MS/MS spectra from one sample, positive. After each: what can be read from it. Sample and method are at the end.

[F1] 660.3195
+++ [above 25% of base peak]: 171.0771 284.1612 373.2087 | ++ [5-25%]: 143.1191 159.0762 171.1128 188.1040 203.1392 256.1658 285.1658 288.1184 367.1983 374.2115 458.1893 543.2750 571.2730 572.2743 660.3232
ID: Main product ions: 284.1612 C13H22N3O4+, 256.1658 C12H22N3O3+, 171.0771 C7H11N2O3+. Ion formula probably C27H46N7O12+. Retention 80 s.

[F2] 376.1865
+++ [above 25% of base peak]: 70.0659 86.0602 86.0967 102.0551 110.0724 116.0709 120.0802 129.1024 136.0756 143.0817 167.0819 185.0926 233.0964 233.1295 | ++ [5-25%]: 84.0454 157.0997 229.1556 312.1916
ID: Tentatively Pro-Tyr-Pro, O=C(NC(Cc1ccc(O)cc1)C(=O)N1CCCC1C(=O)O)C1CCCN1 or a related isomer (C19H25N3O5, [M+H]+). A better scan would help confirm this. Retention 76 s.
Structure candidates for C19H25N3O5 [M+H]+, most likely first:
  Pro-Tyr-Pro, O=C(NC(Cc1ccc(O)cc1)C(=O)N1CCCC1C(=O)O)C1CCCN1 0.23
  Tyr-Pro-Pro, NC(Cc1ccc(O)cc1)C(=O)N1CCCC1C(=O)N1CCCC1C(=O)O 0.03
  something else 0.74

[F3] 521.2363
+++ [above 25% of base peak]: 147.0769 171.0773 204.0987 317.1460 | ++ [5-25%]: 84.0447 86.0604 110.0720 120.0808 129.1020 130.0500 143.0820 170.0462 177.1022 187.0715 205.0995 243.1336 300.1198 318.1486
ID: Fragments: 317.1460 C12H21N4O6+, 147.0769 C5H11N2O3+. C23H33N6O8+; most likely C23H32N6O8 as [M+H]+. No structure assigned. Retention 78 s.
Structure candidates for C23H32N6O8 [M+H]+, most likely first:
  NCC(=O)NC(Cc1ccccc1)C(=O)N1CC(O)CC1C(=O)NCC(=O)NC(CCC(N)=O)C(=O)O (in silico) 0.21
  something else 0.79

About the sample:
Source: Bacteroides thetaiotaomicron
Acquired on: impact HD
Extract: methanol-water (1:1)
Strain: VPI-5482
Time: 48 h
Treatment: reference chemical compound mix
Setting: anaerobic
Medium: diluted BHI
Material: bacterial culture
Data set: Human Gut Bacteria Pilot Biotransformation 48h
